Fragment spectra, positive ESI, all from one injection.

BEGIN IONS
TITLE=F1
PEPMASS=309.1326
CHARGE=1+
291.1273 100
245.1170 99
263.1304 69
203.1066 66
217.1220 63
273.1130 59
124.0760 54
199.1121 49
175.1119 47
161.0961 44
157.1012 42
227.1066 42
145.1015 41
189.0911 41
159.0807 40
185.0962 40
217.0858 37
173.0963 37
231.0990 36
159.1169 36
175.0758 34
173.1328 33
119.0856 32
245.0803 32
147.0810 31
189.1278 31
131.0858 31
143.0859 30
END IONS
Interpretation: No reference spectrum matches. No formula scored well. Low-mass fragments fit 173.1328 C13H17+, 143.0859 C11H11+, 131.0858 C10H11+, 124.0760 C7H10NO+, 119.0856 C9H11+. RT 251 s.

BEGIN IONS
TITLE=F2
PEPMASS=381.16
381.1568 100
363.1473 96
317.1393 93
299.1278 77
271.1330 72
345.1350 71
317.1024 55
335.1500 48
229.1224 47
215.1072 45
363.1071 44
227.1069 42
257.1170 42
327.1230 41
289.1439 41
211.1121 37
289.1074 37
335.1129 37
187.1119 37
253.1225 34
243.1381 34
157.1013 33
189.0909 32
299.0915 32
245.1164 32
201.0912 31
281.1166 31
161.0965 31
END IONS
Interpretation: Likely calcium adduct ion: CaC13H31N3O5S+. Estimated probability 0.74. RT 251 s.

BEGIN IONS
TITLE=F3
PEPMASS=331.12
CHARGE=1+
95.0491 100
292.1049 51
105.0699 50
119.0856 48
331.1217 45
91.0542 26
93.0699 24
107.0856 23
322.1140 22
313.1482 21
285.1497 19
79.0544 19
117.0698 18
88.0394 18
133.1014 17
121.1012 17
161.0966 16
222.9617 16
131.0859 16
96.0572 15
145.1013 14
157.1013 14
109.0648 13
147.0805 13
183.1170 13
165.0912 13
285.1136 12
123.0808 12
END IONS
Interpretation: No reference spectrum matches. No formula scored well. Low-mass fragments fit 165.0912 C10H13O2+, 131.0859 C10H11+, 123.0808 C8H11O+, 119.0856 C9H11+, 117.0698 C9H9+, 109.0648 C7H9O+, 107.0856 C8H11+, 105.0699 C8H9+, 95.0491 C6H7O+, 93.0699 C7H9+, 91.0542 C7H7+, 88.0394 C3H6NO2+, 79.0544 C6H7+. RT 253 s.

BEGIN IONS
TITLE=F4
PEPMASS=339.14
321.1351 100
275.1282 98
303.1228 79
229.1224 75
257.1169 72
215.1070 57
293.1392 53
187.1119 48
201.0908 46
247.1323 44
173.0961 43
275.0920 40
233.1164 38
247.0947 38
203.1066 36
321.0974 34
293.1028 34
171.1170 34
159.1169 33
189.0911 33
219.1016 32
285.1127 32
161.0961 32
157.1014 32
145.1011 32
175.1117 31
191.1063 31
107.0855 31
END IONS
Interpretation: Likely calcium adduct ion: CaC17H28O2Cl+. Estimated probability 0.63. RT 253 s.

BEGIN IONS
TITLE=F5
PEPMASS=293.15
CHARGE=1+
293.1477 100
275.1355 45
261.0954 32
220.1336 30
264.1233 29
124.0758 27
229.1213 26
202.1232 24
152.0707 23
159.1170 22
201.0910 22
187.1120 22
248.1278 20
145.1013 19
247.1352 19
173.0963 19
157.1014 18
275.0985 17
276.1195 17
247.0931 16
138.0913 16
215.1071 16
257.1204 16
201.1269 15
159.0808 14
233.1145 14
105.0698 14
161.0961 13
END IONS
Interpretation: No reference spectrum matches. No formula scored well. Low-mass fragments fit 152.0707 C8H10NO2+, 138.0913 C8H12NO+, 124.0758 C7H10NO+, 105.0698 C8H9+. RT 255 s.

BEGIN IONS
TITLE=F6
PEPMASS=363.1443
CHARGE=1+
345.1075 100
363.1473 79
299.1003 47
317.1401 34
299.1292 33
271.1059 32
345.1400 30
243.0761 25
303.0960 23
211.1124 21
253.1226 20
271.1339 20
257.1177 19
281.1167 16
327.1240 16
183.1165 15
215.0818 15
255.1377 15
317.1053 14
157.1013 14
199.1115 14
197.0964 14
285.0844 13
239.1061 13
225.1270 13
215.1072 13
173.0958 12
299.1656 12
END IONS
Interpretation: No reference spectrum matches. No formula scored well. Low-mass fragments fit 173.0958 C12H13O+. RT 255 s.

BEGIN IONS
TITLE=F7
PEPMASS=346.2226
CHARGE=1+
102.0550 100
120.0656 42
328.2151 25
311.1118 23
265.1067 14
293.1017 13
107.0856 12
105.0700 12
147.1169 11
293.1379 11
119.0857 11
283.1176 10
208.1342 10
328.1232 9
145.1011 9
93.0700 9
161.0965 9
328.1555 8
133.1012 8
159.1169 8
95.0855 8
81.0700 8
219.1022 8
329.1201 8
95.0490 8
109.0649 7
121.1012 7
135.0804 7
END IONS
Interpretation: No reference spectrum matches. No formula scored well. Low-mass fragments fit 135.0804 C9H11O+, 120.0656 C4H10NO3+, 119.0857 C9H11+, 109.0649 C7H9O+, 107.0856 C8H11+, 105.0700 C8H9+, 102.0550 C4H8NO2+, 95.0855 C7H11+, 95.0490 C6H7O+, 93.0700 C7H9+, 81.0700 C6H9+. RT 256 s.

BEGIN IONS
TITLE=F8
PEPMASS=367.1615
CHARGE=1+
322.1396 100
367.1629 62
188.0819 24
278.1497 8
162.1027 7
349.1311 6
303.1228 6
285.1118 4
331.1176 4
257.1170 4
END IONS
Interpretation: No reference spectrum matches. No formula scored well. Low-mass fragments fit 162.1027 C9H12N3+. RT 257 s.

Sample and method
Source given for the study: environmental samples
Mass spectrometer: Q Exactive
Method: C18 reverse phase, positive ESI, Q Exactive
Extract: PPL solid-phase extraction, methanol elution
Latitude and longitude as deposited: 34.85 N, 121.51 W
Material: seawater dissolved organic matter
Data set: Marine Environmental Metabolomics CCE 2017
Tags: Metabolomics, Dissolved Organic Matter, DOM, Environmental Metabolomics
